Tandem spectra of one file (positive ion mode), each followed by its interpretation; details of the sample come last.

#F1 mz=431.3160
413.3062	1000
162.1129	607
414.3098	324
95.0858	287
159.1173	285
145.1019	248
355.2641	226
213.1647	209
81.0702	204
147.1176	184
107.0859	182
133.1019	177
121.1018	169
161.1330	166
Ion C27H43O4+, likely [M+H-2H2O]+ of C27H46O6; structure open. Estimated probability 0.71. Retention 3.7 min.
Fragment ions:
- 413.3062: C27H41O3+ loss of H2O
- 355.2641: C24H35O2+ loss of C3H8O2
- 213.1647: C16H21+
- 161.1330: C12H17+
- 159.1173: C12H15+
- 147.1176: C11H15+
- 145.1019: C11H13+
- 133.1019: C10H13+
- 121.1018: C9H13+
- 107.0859: C8H11+
- 95.0858: C7H11+
- 81.0702: C6H9+
Ranked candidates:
- CC(CCCC(C)(O)C(=O)O)C1CCC2C3C(O)CC4CC(O)CCC4(C)C3CC(O)C12C as [M+H-2H2O]+ (0.12)
- CC(=CCCC(C)C1CCC2C3C(O)CC4CC(O)CCC4(C)C3CC(O)C12C)C(=O)O as [M+H-H2O]+ (0.04)
- CC(CCC(O)C(C)C(=O)O)C1CCC2C3C(O)CC4CC(O)CCC4(C)C3CC(O)C12C as [M+H-2H2O]+ (0.03)
- none of these (0.81)

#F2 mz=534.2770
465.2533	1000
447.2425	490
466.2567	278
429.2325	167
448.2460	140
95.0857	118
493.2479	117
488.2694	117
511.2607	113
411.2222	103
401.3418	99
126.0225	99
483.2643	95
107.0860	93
Small ions: 107.0860 C8H11+, 95.0857 C7H11+. Retention 4.1 min.

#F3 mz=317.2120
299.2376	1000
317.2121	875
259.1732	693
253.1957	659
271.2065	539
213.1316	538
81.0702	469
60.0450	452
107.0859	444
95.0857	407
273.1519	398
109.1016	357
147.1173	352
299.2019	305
Composition C20H29O3+; not identified further. Estimated probability 0.99. Retention 4.2 min.
Fragment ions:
- 317.2121: C20H29O3+ precursor
- 299.2019: C20H27O2+ loss of H2O
- 271.2065: C19H27O+ loss of CH2O2
- 253.1957: C19H25+ loss of CH2O2 + H2O
- 147.1173: C11H15+
- 109.1016: C8H13+
- 107.0859: C8H11+
- 95.0857: C7H11+
- 81.0702: C6H9+

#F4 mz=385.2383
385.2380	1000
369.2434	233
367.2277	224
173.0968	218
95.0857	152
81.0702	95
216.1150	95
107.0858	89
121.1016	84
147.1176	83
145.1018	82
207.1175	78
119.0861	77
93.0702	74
Composition C24H33O4+; not identified further. Estimated probability 0.97. Retention 4.2 min.
Fragment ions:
- 385.2380: C24H33O4+ precursor
- 367.2277: C24H31O3+ loss of H2O
- 216.1150: C14H16O2+•
- 207.1175: C16H15+
- 173.0968: C12H13O+
- 147.1176: C11H15+
- 145.1018: C11H13+
- 121.1016: C9H13+
- 119.0861: C9H11+
- 107.0858: C8H11+
- 95.0857: C7H11+
- 93.0702: C7H9+
- 81.0702: C6H9+

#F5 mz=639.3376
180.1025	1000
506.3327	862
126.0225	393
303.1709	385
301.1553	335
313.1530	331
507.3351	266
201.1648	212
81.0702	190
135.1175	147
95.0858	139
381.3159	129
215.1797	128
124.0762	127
Ion C29H55N2O9S2+, likely [M+NH4]+ of C29H51NO9S2; structure open. Estimated probability 0.81. Retention 4.2 min.
Fragment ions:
- 381.3159: C27H41O+
- 303.1709: C17H23N2O3+
- 301.1553: C17H21N2O3+
- 215.1797: C16H23+
- 201.1648: C15H21+
- 180.1025: C10H14NO2+
- 135.1175: C10H15+
- 126.0225: C2H8NO3S+
- 124.0762: C7H10NO+
- 95.0858: C7H11+
- 81.0702: C6H9+

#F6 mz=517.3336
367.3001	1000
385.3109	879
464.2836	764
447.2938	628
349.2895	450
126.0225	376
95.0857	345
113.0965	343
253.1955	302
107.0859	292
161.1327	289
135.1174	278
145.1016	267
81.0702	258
Ion formula probably C26H49N2O6S+. Estimated probability 0.60. Retention 4.2 min.
Fragment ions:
- 464.2836: C26H42NO4S+ loss of 2 H2O + NH3
- 349.2895: C18H41N2O2S+
- 253.1955: C19H25+
- 161.1327: C12H17+
- 145.1016: C11H13+
- 135.1174: C10H15+
- 126.0225: C2H8NO3S+
- 113.0965: C7H13O+
- 107.0859: C8H11+
- 95.0857: C7H11+
- 81.0702: C6H9+

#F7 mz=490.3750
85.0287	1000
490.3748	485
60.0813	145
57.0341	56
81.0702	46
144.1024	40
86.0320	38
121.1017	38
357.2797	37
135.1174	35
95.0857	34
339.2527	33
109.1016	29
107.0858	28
Ion formula probably C26H52NO7+. This spectrum alone may not be enough to confirm it. Estimated probability 0.66. Retention 4.2 min.
Fragment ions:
- 490.3748: C26H52NO7+ precursor
- 85.0287: C4H5O2+
- 81.0702: C6H9+
- 57.0341: C3H5O+

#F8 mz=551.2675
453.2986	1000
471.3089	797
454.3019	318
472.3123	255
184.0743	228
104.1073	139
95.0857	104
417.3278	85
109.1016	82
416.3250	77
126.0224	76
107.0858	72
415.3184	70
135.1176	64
Ion formula probably C27H44NaO8S+. Estimated probability 0.54. Retention 4.3 min.
Fragment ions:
- 471.3089: C27H44NaO5+ loss of SO3
- 453.2986: C27H42NaO4+ loss of H2O4S
- 415.3184: C25H44NaO3+
- 184.0743: C9H12O4+•
- 135.1176: C10H15+
- 109.1016: C8H13+
- 107.0858: C8H11+
- 95.0857: C7H11+

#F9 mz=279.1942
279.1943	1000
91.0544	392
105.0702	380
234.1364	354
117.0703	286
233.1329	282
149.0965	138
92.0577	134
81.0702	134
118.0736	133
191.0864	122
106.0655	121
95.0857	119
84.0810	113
Composition C20H24N+; not identified further. The selected precursor is its M+1 isotope peak. Estimated probability 0.98. Retention 4.3 min.

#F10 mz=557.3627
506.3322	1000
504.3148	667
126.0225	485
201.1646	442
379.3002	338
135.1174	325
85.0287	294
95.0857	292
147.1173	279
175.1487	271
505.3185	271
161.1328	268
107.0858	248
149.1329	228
Ion C29H53N2O6S+, likely [M+NH4]+ of C29H49NO6S; structure open. Estimated probability 0.79. Retention 4.5 min.
Fragment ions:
- 504.3148: C29H46NO4S+ loss of 2 H2O + NH3
- 201.1646: C15H21+
- 175.1487: C13H19+
- 161.1328: C12H17+
- 149.1329: C11H17+
- 147.1173: C11H15+
- 135.1174: C10H15+
- 126.0225: C2H8NO3S+
- 107.0858: C8H11+
- 95.0857: C7H11+
- 85.0287: C4H5O2+

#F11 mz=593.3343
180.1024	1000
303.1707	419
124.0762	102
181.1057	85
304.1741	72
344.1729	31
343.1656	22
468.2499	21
Tentatively Urobilinogen, CCC1=C(C)C(Cc2[nH]c(Cc3[nH]c(CC4NC(=O)C(C)=C4CC)c(C)c3CCC(=O)O)c(CCC(=O)O)c2C)NC1=O (C33H44N4O6, [M+H]+). Estimated probability 0.65. Retention 4.5 min.
Fragment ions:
- 303.1707: C17H23N2O3+
- 180.1024: C10H14NO2+
- 124.0762: C7H10NO+
Ranked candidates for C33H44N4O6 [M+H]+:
- Urobilinogen, CCC1=C(C)C(Cc2[nH]c(Cc3[nH]c(CC4NC(=O)C(C)=C4CC)c(C)c3CCC(=O)O)c(CCC(=O)O)c2C)NC1=O (0.65)
- CCC1=C(C)C(Cc2[nH]c(Cc3[nH]c(CC4NC(=O)C(CC)=C4C)c(C)c3CCC(=O)O)c(CCC(=O)O)c2C)NC1=O (0.06)
- none of these (0.29)

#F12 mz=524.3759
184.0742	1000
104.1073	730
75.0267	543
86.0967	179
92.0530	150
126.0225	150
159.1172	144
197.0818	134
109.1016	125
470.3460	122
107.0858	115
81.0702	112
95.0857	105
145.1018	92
Mass differences fit 3 H2O to 470.3460. Small ions: 159.1172 C12H15+, 145.1018 C11H13+, 109.1016 C8H13+, 107.0858 C8H11+, 104.1073 C5H14NO+, 95.0857 C7H11+, 86.0967 C5H12N+, 81.0702 C6H9+. Often a marker: 104.1073 (choline); isomers are possible. Candidate ion formulas, none certain: C30H54NO4S+ (96% of fragment height). Retention 4.6 min.

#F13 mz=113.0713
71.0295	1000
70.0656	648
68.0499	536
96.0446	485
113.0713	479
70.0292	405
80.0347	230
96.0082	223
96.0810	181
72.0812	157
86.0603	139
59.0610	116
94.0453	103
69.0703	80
Ion formula probably C5H9N2O+. Estimated probability 0.75. Retention 4.6 min.
Fragment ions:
- 113.0713: C5H9N2O+ precursor
- 96.0446: C5H6NO+ loss of NH3
- 86.0603: C4H8NO+ loss of HCN
- 70.0656: C4H8N+ loss of HNCO
- 70.0292: C3H4NO+ loss of C2H5N
- 68.0499: C4H6N+ loss of CH3NO
- 59.0610: C2H7N2+ loss of C3H2O

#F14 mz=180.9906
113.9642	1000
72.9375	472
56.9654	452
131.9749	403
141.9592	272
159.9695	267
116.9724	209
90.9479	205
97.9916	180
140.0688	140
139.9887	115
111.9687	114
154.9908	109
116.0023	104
Likely inorganic or metal-containing ion. Estimated probability 0.80. Retention 4.6 min.

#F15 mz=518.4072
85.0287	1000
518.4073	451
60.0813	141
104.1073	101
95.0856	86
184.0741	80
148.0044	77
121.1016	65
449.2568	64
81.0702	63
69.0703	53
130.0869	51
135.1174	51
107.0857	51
Small ions: 135.1174 C10H15+, 130.0869 C6H12NO2+, 121.1016 C9H13+, 107.0857 C8H11+, 104.1073 C5H14NO+, 95.0856 C7H11+, 85.0287 C4H5O2+, 81.0702 C6H9+, 69.0703 C5H9+, 60.0813 C3H10N+. Often a marker: 85.0287 (the acylcarnitine marker); isomers are possible. Candidate ion formulas, none certain: C28H56NO7+ (87% of fragment height). Retention 4.7 min.

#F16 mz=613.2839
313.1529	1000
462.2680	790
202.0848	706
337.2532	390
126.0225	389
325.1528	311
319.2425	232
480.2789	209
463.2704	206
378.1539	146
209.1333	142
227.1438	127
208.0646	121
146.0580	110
[M+NH4]+ of C26H45NO10S2; a weak lead is 3-Sulfocholyltaurine, CC(CCC(=O)NCCS(=O)(=O)O)C1CCC2C3C(O)CC4CC(OS(=O)(=O)O)CCC4(C)C3CC(O)C12C or something close to it. Estimated probability 0.51. Retention 4.7 min.
Fragment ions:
- 227.1438: C16H19O+
- 208.0646: C7H14NO4S+
- 126.0225: C2H8NO3S+
Ranked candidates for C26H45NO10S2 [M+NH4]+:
- 3-Sulfocholyltaurine, CC(CCC(=O)NCCS(=O)(=O)O)C1CCC2C3C(O)CC4CC(OS(=O)(=O)O)CCC4(C)C3CC(O)C12C (0.16)
- CC(CCC(=O)NCCS(=O)(=O)O)C1CCC2C3C(OS(=O)(=O)O)CC4CC(O)CCC4(C)C3CC(O)C12C (0.04)
- none of these (0.80)

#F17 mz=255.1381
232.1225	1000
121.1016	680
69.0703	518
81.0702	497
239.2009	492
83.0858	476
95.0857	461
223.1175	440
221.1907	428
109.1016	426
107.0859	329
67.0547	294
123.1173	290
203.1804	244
Small ions: 123.1173 C9H15+, 121.1016 C9H13+, 109.1016 C8H13+, 107.0859 C8H11+, 95.0857 C7H11+, 83.0858 C6H11+, 81.0702 C6H9+, 69.0703 C5H9+, 67.0547 C5H7+. Retention 4.8 min.

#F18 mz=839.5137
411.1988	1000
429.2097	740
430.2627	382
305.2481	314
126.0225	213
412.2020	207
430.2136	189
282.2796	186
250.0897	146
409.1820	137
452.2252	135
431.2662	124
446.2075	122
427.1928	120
No annotation. Retention 5.0 min.

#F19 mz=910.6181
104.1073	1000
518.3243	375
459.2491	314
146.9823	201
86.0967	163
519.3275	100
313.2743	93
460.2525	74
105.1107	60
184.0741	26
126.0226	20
Small ions: 104.1073 C5H14NO+, 86.0967 C5H12N+. Often a marker: 104.1073 (choline); isomers are possible. Retention 5.1 min.

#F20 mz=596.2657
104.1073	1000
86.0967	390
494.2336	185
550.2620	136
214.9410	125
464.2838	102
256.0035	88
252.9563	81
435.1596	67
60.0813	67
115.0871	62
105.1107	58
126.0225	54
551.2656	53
Mass differences fit CH2O2 to 550.2620. Small ions: 115.0871 C5H11N2O+, 104.1073 C5H14NO+, 86.0967 C5H12N+, 60.0813 C3H10N+. Often a marker: 104.1073 (choline); isomers are possible. Retention 5.1 min.

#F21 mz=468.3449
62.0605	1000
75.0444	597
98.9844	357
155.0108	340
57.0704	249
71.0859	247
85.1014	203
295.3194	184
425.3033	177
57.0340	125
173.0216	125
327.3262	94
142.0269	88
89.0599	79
Tentatively the lipid LPE O-18:0 (C23H50NO6P, [M+H]+). Estimated probability 0.70. Retention 5.4 min.
Fragment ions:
- 425.3033: C21H46O6P+ loss of C2H5N
- 327.3262: C21H43O2+
- 173.0216: C3H10O6P+
- 155.0108: C3H8O5P+
- 142.0269: C2H9NO4P+
- 98.9844: H4O4P+
- 85.1014: C6H13+
- 75.0444: C3H7O2+
- 71.0859: C5H11+
- 62.0605: C2H8NO+
- 57.0704: C4H9+
- 57.0340: C3H5O+

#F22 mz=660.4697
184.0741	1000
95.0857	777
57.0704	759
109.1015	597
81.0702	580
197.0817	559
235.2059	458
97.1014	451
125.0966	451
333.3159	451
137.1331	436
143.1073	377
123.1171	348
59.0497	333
Small ions: 143.1073 C8H15O2+, 137.1331 C10H17+, 125.0966 C8H13O+, 123.1171 C9H15+, 109.1015 C8H13+, 97.1014 C7H13+, 95.0857 C7H11+, 81.0702 C6H9+, 59.0497 C3H7O+, 57.0704 C4H9+. Retention 5.5 min.

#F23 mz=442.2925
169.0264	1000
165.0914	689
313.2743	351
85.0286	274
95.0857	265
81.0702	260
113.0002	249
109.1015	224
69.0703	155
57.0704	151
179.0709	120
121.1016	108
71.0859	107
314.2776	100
[M+NH4]+ of C20H41O7P; a weak lead is CCCCCCCCCCCCCCCC(=O)OCC(O)COP(=O)(O)OC or something close to it. Estimated probability 0.69. Retention 5.6 min.
Fragment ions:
- 313.2743: C19H37O3+
- 179.0709: C10H11O3+
- 169.0264: C4H10O5P+
- 165.0914: C10H13O2+
- 121.1016: C9H13+
- 113.0002: CH6O4P+
- 109.1015: C8H13+
- 95.0857: C7H11+
- 85.0286: C4H5O2+
- 81.0702: C6H9+
- 71.0859: C5H11+
- 69.0703: C5H9+
- 57.0704: C4H9+
Ranked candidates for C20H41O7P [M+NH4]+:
- CCCCCCCCCCCCCCCC(=O)OCC(O)COP(=O)(O)OC (0.69)
- none of these (0.31)

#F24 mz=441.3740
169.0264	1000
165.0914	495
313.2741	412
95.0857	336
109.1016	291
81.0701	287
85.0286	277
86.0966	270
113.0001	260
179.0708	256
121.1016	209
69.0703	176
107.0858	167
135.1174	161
Small ions: 135.1174 C10H15+, 121.1016 C9H13+, 109.1016 C8H13+, 107.0858 C8H11+, 95.0857 C7H11+, 86.0966 C5H12N+, 85.0286 C4H5O2+, 81.0701 C6H9+, 69.0703 C5H9+. Often a marker: 86.0966 (leucine or isoleucine immonium); isomers are possible. Retention 5.6 min.

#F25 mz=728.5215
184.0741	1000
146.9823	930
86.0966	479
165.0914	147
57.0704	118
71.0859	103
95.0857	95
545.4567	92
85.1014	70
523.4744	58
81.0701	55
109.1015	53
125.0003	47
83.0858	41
Ion formula probably C38H76NNaO8P+. Class: Glycerophospholipids. Estimated probability 0.87. Retention 5.6 min.
Fragment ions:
- 523.4744: C33H63O4+
- 165.0914: C10H13O2+
- 146.9823: C2H5NaO4P+
- 109.1015: C8H13+
- 95.0857: C7H11+
- 86.0966: C5H12N+
- 85.1014: C6H13+
- 83.0858: C6H11+
- 81.0701: C6H9+
- 71.0859: C5H11+
- 57.0704: C4H9+

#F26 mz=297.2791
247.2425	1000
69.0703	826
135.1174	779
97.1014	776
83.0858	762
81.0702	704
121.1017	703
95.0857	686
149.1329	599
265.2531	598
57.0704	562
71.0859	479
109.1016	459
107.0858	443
Tentatively the lipid FA 18:1 methyl ester (C19H36O2, [M+H]+). Estimated probability 0.65. Retention 5.7 min.
Fragment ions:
- 265.2531: C18H33O+ loss of CH4O
- 247.2425: C18H31+ loss of CH6O2
- 149.1329: C11H17+
- 135.1174: C10H15+
- 121.1017: C9H13+
- 109.1016: C8H13+
- 107.0858: C8H11+
- 97.1014: C7H13+
- 95.0857: C7H11+
- 83.0858: C6H11+
- 81.0702: C6H9+
- 71.0859: C5H11+
- 69.0703: C5H9+
- 57.0704: C4H9+

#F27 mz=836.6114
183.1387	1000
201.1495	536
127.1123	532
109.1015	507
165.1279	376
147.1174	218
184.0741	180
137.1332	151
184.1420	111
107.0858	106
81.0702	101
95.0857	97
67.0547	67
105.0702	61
Ion C44H86NO13+, likely [M+NH4]+ of C44H82O13; structure open. Estimated probability 0.88. Retention 5.7 min.
Fragment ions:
- 201.1495: C11H21O3+
- 184.0741: C9H12O4+•
- 183.1387: C11H19O2+
- 165.1279: C11H17O+
- 147.1174: C11H15+
- 137.1332: C10H17+
- 127.1123: C8H15O+
- 109.1015: C8H13+
- 107.0858: C8H11+
- 105.0702: C8H9+
- 95.0857: C7H11+
- 81.0702: C6H9+
- 67.0547: C5H7+

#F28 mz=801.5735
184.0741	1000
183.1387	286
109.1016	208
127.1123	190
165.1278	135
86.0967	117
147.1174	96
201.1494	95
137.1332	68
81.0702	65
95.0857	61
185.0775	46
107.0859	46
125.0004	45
Small ions: 165.1278 C11H17O+, 147.1174 C11H15+, 137.1332 C10H17+, 127.1123 C8H15O+, 109.1016 C8H13+, 95.0857 C7H11+, 86.0967 C5H12N+, 81.0702 C6H9+. Retention 5.7 min.

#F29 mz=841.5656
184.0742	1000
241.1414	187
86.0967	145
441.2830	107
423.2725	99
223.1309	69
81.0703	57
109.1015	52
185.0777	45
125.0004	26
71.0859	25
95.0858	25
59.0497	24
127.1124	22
Small ions: 109.1015 C8H13+, 86.0967 C5H12N+, 81.0703 C6H9+. Retention 5.8 min.

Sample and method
Organism: Mus musculus
MS platform: Q Exactive
Study design: Fecal samples from additional Ldlr-/- mice were collected over time to study how diet and intermittent hypoxia and hypercapnia affect the gut metabolome, especially microbial conjugated bile acids. The design is longitudinal with repeated fecal sampling per mouse.
Material: feces
Project: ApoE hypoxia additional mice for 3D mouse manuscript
Keywords: bile acids, murine
Repository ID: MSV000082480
